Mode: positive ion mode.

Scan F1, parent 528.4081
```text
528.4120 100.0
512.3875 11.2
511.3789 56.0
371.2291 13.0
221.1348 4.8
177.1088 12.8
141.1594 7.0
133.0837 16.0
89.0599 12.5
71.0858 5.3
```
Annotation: Neutral losses: NH3 to 511.3789. Low-mass fragments fit 71.0858 C5H11+.

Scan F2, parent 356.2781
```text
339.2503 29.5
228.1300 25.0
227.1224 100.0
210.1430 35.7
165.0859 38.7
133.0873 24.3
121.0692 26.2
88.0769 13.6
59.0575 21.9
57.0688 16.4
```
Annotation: The ion is C20H38NO4+. Some main peaks are unassigned, so the spectrum may be mixed.

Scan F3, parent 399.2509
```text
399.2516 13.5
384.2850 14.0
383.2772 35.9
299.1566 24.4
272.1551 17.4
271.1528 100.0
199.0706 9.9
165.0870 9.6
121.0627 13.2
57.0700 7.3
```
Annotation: Tentative composition C18H40O7P+. The call may need more than this one scan. Some main peaks are unassigned, so the spectrum may be mixed.

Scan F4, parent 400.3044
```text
400.3069 5.6
384.2719 9.2 (C21H38NO5+ (loss of CH4))
383.9142 5.4
383.2749 31.2 (C22H39O5+ (loss of NH3))
273.1538 7.8
272.1556 7.7
271.1514 100.0 (C14H23O5+ (loss of C8H19N))
165.0874 8.8
133.0837 14.0
57.0702 6.1 (C4H9+)
```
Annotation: Tentatively Triton X-45(n=4), CC(C)(C)CC(C)(C)c1ccc(OCCOCCOCCOCCO)cc1 (C22H38O5, [M+NH4]+). (p = 0.65).
Ranked candidates for C22H38O5 [M+NH4]+: Triton X-45(n=4), CC(C)(C)CC(C)(C)c1ccc(OCCOCCOCCOCCO)cc1: 65% | CCCCCC(C)(C)c1ccc(OCCOCCOCCOCCO)cc1: 3% | other: 32%

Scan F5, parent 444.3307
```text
444.3265 42.0 (C24H46NO6+ precursor)
428.3066 56.8
427.3028 100.0 (C24H43O6+ (loss of NH3))
316.1793 23.2
315.1791 90.6
277.2064 7.7
209.1182 16.4 (C15H15N+•)
165.0872 12.7
133.0836 16.7
89.0587 9.9
```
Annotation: Tentative composition C24H46NO6+. The call may need more than this one scan. (p = 0.64).
Ranked candidates for C24H42O6 [M+NH4]+: CC(C)(C)CC(C)(C)c1ccc(OCCOCCOCCOCCOCCO)cc1: 41% | other: 59%

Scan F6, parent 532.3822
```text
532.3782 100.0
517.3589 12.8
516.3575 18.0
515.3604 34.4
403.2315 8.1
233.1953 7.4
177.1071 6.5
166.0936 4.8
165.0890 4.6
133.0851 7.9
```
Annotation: Low-mass fragments fit 133.0851 C6H13O3+. Often a marker: 133.0851 (polyethylene glycol unit); isomers are possible.

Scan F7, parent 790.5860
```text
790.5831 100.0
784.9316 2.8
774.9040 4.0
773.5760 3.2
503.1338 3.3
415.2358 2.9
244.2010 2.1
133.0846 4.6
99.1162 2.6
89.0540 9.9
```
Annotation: Tentative composition C39H84NO14+. The call may need more than this one scan.

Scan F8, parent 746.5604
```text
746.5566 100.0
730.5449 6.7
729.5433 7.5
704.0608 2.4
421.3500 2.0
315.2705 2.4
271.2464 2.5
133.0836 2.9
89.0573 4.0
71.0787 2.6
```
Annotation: Tentative composition C37H80NO13+. The call may need more than this one scan.

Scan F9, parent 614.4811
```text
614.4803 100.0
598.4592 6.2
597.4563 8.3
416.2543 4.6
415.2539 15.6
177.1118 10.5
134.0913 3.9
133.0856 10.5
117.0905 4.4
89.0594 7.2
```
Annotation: Tentative composition C31H68NO10+. The call may need more than this one scan.

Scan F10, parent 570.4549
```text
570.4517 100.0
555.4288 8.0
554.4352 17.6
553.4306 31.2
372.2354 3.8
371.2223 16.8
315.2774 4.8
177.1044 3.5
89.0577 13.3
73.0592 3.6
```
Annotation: Low-mass fragments fit 89.0577 C4H9O2+. Often a marker: 89.0577 (polyethylene glycol unit); isomers are possible.

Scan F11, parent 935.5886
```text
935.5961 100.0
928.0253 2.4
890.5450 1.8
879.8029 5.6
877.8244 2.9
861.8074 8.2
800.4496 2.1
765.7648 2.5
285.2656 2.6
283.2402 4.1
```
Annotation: Unknown.

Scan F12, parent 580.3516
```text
580.3507 100.0 (C28H56NO7P2+ precursor)
522.7628 0.6
310.2771 0.9
309.2776 2.3 (C20H37O2+)
247.9409 0.7
```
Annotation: Tentative composition C28H56NO7P2+. (p = 0.50).
Ranked candidates for C28H52O7P2 [M+NH4]+: Apomine, CC(C)OP(=O)(OC(C)C)C(Cc1cc(C(C)(C)C)c(O)c(C(C)(C)C)c1)P(=O)(OC(C)C)OC(C)C: 30% | other: 70%

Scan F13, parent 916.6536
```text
916.6516 100.0 (C46H94NO16+ precursor)
900.6223 2.1
899.6274 3.7
441.3579 0.8
311.2767 0.7
310.2811 3.8
309.2775 15.8 (C20H37O2+)
133.0829 1.6
89.0590 2.1 (C4H9O2+)
```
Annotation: [M+NH4]+ of C46H90O16; a weak lead is CCCCCCCCC=CCCCCCCCC(=O)OCCOCCOCCOCCOCCOCCOCCOCCOCCOCCOCCOCCOCCOCCO or something close to it. (p = 0.62).

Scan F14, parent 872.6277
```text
872.6236 100.0 (C44H90NO15+ precursor)
856.6041 9.8
855.6022 15.2
441.3564 3.8
353.3040 5.2
310.2805 24.7
309.2773 93.1 (C20H37O2+)
177.1097 8.8 (C8H17O4+)
133.0837 14.2 (C6H13O3+)
89.0581 12.7 (C4H9O2+)
```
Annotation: Ion C44H90NO15+, likely [M+NH4]+ of C44H86O15; structure open. (p = 0.87).
Ranked candidates for C44H86O15 [M+NH4]+: CCCCCCCCC=CCCCCCCCC(=O)OCCOCCOCCOCCOCCOCCOCCOCCOCCOCCOCCOCCOCCO (in silico): 20% | other: 80%

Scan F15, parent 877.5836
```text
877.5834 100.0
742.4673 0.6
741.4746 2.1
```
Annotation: The ion is C44H86NaO15+. Another ion of the same compound would help confirm this.

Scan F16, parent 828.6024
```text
828.6003 66.3 (C42H86NO14+ precursor)
812.5760 10.2
811.5759 14.4
310.2773 19.9
309.2773 100.0 (C20H37O2+)
177.1104 8.6 (C8H17O4+)
133.0856 11.9
89.0583 13.1 (C4H9O2+)
```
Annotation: [M+NH4]+ of C42H82O14; a weak lead is CCCCCCCCC=CCCCCCCCC(=O)OCCOCCOCCOCCOCCOCCOCCOCCOCCOCCOCCOCCO or something close to it. (p = 0.65).
Ranked candidates for C42H82O14 [M+NH4]+: CCCCCCCCC=CCCCCCCCC(=O)OCCOCCOCCOCCOCCOCCOCCOCCOCCOCCOCCOCCO: 65% | other: 35%

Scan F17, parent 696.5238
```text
696.5220 100.0 (C36H74NO11+ precursor)
681.5175 2.7
680.4977 9.7
679.4957 14.7 (C36H71O11+ (loss of NH3))
310.2828 7.5
309.2769 44.7 (C20H37O2+)
133.0845 1.8 (C6H13O3+)
89.0586 2.0 (C4H9O2+)
```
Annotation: [M+NH4]+ of C36H70O11; a weak lead is CCCCCCCCC=CCCCCCCCC(=O)OCCOCCOCCOCCOCCOCCOCCOCCOCCO or something close to it. (p = 0.56).
Ranked candidates for C36H70O11 [M+NH4]+: CCCCCCCCC=CCCCCCCCC(=O)OCCOCCOCCOCCOCCOCCOCCOCCOCCO: 56% | other: 44%

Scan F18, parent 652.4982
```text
652.4927 6.6 (C34H70NO10+ precursor)
636.4696 5.1
635.4698 7.3 (C34H67O10+ (loss of NH3))
310.2792 28.4
309.2769 100.0 (C20H37O2+)
133.0853 8.2
89.0586 9.1
```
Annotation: [M+NH4]+ of C34H66O10; a weak lead is CCCCCCCCC=CCCCCCCCC(=O)OCCOCCOCCOCCOCCOCCOCCOCCO or something close to it. (p = 0.60).
Ranked candidates for C34H66O10 [M+NH4]+: CCCCCCCCC=CCCCCCCCC(=O)OCCOCCOCCOCCOCCOCCOCCOCCO: 60% | other: 40%

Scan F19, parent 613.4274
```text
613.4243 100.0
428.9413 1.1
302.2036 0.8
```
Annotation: The ion is C32H62NaO9+. Another ion of the same compound would help confirm this.

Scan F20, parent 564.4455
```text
564.4448 57.8 (C30H62NO8+ precursor)
549.4194 6.2
548.4198 15.6
547.4181 48.7 (C30H59O8+ (loss of NH3))
311.2909 4.5 (C20H39O2+)
310.2784 29.0
309.2767 100.0 (C20H37O2+)
133.0833 6.3
89.0595 4.1
```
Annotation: [M+NH4]+ of C30H58O8; probably CCCCCCCCC=CCCCCCCCC(=O)OCCOCCOCCOCCOCCOCCO or a near isomer. (p = 0.71).
Ranked candidates for C30H58O8 [M+NH4]+: CCCCCCCCC=CCCCCCCCC(=O)OCCOCCOCCOCCOCCOCCO: 71% | other: 29%

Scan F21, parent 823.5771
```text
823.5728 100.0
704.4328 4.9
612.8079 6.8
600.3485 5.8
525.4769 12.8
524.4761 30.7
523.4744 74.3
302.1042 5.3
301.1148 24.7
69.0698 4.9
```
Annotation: Low-mass fragments fit 69.0698 C5H9+.

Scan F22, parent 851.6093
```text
851.6180 6.6
553.5149 11.4
552.5017 59.1
551.5018 100.0
302.1131 6.7
301.1185 17.2
97.1011 10.6 (C7H13+)
95.0831 9.6
84.0813 7.4
69.0686 6.7 (C5H9+)
```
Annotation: Tentative composition C44H88N2O11P+. (p = 0.58).
Ranked candidates for C44H87N2O11P [M+H]+: CCCCCCCCCCCCCCCC(=O)OCC(COP(=O)(O)OCC(O)COC(=O)C(N)CCCCN)OC(=O)CCCCCCCCCCCCCCC: 38% | CCC(C)CCCCCCCCCCCCC(=O)OCC(COP(=O)(O)OCC(O)COC(=O)C(N)CCCCN)OC(=O)CCCCCCCCCCC(C)CC: 9% | CCCCCCCCCCCCCCCCC(=O)OCC(COP(=O)(O)OCC(O)COC(=O)C(N)CCCCN)OC(=O)CCCCCCCCCCCCCC: 5% | other: 48%

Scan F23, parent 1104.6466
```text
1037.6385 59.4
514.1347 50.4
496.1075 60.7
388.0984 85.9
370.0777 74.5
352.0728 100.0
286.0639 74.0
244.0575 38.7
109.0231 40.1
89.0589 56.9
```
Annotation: Low-mass fragments fit 89.0589 C4H9O2+. Often a marker: 89.0589 (polyethylene glycol unit); isomers are possible.

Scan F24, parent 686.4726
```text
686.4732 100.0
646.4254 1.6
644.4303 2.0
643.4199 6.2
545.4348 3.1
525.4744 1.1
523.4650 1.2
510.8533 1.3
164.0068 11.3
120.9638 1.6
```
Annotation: Candidate ion formulas, none certain: C35H70NNaO8P+ (59% of fragment height).

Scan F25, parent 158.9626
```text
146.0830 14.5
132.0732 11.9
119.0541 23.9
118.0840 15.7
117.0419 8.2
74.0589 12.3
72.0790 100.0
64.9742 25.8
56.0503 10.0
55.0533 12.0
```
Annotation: Not annotated.

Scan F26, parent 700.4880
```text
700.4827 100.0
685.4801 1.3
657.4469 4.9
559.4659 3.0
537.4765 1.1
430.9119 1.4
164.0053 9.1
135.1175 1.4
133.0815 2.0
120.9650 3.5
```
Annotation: Likely the lipid PE 31:0 (C36H72NO8P, [M+Na]+).

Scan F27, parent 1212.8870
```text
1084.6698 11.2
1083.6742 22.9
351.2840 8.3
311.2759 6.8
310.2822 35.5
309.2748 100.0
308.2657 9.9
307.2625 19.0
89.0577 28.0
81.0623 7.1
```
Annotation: Low-mass fragments fit 89.0577 C4H9O2+. Often a marker: 89.0577 (polyethylene glycol unit); isomers are possible.

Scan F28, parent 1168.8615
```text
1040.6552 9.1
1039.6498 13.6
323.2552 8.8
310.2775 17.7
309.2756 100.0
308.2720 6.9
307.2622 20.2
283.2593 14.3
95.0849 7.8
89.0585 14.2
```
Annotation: Low-mass fragments fit 95.0849 C7H11+, 89.0585 C4H9O2+.

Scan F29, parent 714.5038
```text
714.5017 100.0 (C37H74NNaO8P+ precursor)
672.4553 3.2
671.4557 5.4 (C35H69NaO8P+ (loss of C2H5N))
578.8358 1.4
575.4883 2.0
573.4716 2.7
552.4980 1.4
551.4985 5.0
164.0060 11.3 (C2H8NNaO4P+)
120.9624 2.1
```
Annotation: A weak lead: PE 32:0, C37H74NO8P, [M+Na]+. (p = 0.66).

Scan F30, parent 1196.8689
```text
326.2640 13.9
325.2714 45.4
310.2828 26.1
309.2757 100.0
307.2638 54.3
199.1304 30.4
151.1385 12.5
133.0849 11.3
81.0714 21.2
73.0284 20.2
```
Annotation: Low-mass fragments fit 133.0849 C6H13O3+, 73.0284 C3H5O2+.

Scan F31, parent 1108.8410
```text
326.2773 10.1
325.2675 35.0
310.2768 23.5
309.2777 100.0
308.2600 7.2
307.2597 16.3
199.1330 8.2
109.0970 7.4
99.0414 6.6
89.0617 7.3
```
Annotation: No confident match or formula.

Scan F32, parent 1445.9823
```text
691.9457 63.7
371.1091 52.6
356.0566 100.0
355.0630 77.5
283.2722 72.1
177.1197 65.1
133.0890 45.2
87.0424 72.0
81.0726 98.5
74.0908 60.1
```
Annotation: Low-mass fragments fit 87.0424 C4H7O2+.

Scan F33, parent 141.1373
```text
141.1404 12.4
124.1098 7.7 (C8H14N+ (loss of NH3))
103.9561 7.8
100.1119 100.0 (C6H14N+ (loss of C2H3N))
97.9659 7.7
96.0799 13.1 (C6H10N+ (loss of C2H7N))
86.0976 8.1
72.0804 48.1 (C4H10N+ (loss of C4H7N))
58.0667 9.3
55.0555 8.6
```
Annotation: Tentative composition C8H17N2+. The call may need more than this one scan. (p = 0.65).

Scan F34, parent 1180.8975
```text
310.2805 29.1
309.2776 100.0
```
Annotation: Tentative composition C64H126NO17+.
